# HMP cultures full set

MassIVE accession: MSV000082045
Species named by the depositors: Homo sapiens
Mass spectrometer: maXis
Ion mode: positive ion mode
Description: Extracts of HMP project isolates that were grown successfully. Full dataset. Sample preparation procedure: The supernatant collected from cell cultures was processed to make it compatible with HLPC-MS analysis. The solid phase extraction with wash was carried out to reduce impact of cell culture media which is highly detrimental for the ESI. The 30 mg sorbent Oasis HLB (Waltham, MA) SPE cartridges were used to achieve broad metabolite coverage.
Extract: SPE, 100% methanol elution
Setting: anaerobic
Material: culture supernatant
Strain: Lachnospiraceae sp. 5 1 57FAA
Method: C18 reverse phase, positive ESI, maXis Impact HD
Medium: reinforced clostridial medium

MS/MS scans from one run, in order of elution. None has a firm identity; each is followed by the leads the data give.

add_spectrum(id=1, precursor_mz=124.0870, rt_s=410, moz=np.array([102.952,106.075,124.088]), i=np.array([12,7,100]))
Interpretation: Best ion formula, uncertain: C6H10N3+. A better scan would help confirm this.

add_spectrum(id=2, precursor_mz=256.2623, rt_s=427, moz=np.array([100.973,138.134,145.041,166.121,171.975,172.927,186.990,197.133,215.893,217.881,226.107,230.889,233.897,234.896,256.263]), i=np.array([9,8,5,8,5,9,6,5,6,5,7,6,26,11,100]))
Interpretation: Best ion formula, uncertain: C16H34NO+. A better scan would help confirm this.

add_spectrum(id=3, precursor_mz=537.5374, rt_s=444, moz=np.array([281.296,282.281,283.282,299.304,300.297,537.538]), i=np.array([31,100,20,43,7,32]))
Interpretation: Tentatively N-[2-(hexadecanoylamino)ethyl]hexadecanamide, CCCCCCCCCCCCCCCC(=O)NCCNC(=O)CCCCCCCCCCCCCCC or a related isomer (C34H68N2O2, [M+H]+). (p = 0.65).
Candidates for C34H68N2O2 [M+H]+, with the chance of each: 0.65 N-[2-(hexadecanoylamino)ethyl]hexadecanamide, CCCCCCCCCCCCCCCC(=O)NCCNC(=O)CCCCCCCCCCCCCCC; 0.35 none of these
Peak assignments: 537.538 C34H69N2O2+ (precursor); 299.304 C18H39N2O+; 282.281 C18H36NO+; 281.296 C18H37N2+

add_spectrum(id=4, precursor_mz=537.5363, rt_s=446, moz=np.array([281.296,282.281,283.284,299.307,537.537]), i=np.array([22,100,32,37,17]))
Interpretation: Tentatively N-[2-(hexadecanoylamino)ethyl]hexadecanamide, CCCCCCCCCCCCCCCC(=O)NCCNC(=O)CCCCCCCCCCCCCCC or a related isomer (C34H68N2O2, [M+H]+). Class: Fatty Acyls. (p = 0.67).
Candidates for C34H68N2O2 [M+H]+, with the chance of each: 0.67 N-[2-(hexadecanoylamino)ethyl]hexadecanamide, CCCCCCCCCCCCCCCC(=O)NCCNC(=O)CCCCCCCCCCCCCCC; 0.33 none of these
Peak assignments: 537.537 C34H69N2O2+ (precursor); 299.307 C18H39N2O+; 282.281 C18H36NO+; 281.296 C18H37N2+

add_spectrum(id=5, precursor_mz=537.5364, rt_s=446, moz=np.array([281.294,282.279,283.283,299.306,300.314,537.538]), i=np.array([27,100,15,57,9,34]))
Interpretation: Tentatively N-[2-(hexadecanoylamino)ethyl]hexadecanamide, CCCCCCCCCCCCCCCC(=O)NCCNC(=O)CCCCCCCCCCCCCCC or a related isomer (C34H68N2O2, [M+H]+). Class: Fatty Acyls. (p = 0.67).
Candidates for C34H68N2O2 [M+H]+, with the chance of each: 0.67 N-[2-(hexadecanoylamino)ethyl]hexadecanamide, CCCCCCCCCCCCCCCC(=O)NCCNC(=O)CCCCCCCCCCCCCCC; 0.33 none of these
Peak assignments: 537.538 C34H69N2O2+ (precursor); 299.306 C18H39N2O+; 282.279 C18H36NO+; 281.294 C18H37N2+

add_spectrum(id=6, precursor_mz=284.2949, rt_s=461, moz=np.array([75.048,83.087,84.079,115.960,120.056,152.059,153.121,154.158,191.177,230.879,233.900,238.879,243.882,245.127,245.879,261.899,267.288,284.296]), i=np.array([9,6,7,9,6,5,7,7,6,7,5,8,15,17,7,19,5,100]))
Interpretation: Best ion formula, uncertain: C18H38NO+.

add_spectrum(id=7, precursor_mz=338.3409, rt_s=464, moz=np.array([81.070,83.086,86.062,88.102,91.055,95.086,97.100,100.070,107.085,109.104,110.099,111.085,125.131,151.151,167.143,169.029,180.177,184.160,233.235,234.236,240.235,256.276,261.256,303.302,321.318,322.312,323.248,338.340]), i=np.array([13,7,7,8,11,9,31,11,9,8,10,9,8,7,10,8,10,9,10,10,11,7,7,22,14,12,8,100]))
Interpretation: Best ion formula, uncertain: C22H44NO+.

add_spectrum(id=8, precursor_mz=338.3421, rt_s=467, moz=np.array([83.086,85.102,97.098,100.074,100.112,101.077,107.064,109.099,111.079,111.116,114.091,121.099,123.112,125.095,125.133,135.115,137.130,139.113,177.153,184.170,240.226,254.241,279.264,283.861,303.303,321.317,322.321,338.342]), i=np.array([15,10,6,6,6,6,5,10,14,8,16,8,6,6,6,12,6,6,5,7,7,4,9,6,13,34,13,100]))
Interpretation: Tentatively the lipid FA 22:1 amide (C22H43NO, [M+H]+). (p = 0.52).
Peak assignments: 338.342 C22H44NO+ (precursor); 321.317 C22H41O+; 303.303 C22H39+; 184.170 C11H22NO+; 125.133 C9H17+; 125.095 C8H13O+; 114.091 C6H12NO+; 111.116 C8H15+; 100.112 C6H14N+; 85.102 C6H13+; 83.086 C6H11+

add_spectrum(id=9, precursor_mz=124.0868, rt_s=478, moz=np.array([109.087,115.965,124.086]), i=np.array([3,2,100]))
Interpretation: Best ion formula, uncertain: C6H10N3+.

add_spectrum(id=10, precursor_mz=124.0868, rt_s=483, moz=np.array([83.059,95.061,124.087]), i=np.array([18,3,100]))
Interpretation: Ion formula C6H10N3+; adduct and structure open. A better scan would help confirm this.

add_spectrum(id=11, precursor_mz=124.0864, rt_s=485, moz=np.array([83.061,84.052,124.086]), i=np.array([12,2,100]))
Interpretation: Ion formula C6H10N3+; adduct and structure open. A better scan would help confirm this. (p = 0.98).
Peak assignments: 124.086 C6H10N3+ (precursor); 83.061 C4H7N2+

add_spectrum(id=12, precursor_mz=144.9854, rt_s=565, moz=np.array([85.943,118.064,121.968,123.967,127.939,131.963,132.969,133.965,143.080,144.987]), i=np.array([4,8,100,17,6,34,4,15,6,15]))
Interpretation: Reads as inorganic or metal-containing ion. A better scan would help confirm this. (p = 0.59)

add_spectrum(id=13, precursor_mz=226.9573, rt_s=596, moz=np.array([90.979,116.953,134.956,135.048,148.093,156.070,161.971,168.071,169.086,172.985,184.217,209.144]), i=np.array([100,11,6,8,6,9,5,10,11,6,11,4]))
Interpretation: Reads as inorganic or metal-containing ion. A better scan would help confirm this. (p = 0.76)

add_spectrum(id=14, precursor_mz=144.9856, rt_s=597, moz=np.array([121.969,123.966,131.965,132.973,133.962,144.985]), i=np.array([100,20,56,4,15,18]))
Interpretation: Reads as inorganic or metal-containing ion. A better scan would help confirm this. (p = 0.71)

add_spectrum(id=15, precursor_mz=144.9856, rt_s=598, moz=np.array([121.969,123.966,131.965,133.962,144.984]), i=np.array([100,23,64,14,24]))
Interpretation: Reads as inorganic or metal-containing ion. A better scan would help confirm this. (p = 0.76)

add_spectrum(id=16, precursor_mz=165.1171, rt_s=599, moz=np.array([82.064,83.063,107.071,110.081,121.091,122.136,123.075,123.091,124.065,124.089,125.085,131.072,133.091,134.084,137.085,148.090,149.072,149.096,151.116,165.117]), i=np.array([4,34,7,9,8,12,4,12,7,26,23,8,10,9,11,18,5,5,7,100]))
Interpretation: The ion at 83.063 would be the monomer if this is a proton-bound dimer. Neutral losses: NH3 to 148.090, C2H4 to 137.085, CH4O to 133.091. No confident formula. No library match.

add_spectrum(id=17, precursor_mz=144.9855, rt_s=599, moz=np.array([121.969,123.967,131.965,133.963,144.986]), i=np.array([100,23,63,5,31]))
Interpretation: Reads as inorganic or metal-containing ion. (p = 0.80)

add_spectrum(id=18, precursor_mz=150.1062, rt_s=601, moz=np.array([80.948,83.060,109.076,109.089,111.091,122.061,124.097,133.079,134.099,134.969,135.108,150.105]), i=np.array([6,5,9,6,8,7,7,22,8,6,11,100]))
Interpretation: Neutral losses: NH3 to 133.079. No confident formula. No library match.

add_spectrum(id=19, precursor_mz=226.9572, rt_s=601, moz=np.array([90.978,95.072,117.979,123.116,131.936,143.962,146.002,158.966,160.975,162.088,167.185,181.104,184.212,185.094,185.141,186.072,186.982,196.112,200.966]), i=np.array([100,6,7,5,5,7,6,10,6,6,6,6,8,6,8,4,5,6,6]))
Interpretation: Best ion formula, uncertain: C4H5Cl2N4OS+. A better scan would help confirm this. Much of the strong signal is not assigned to this ion.
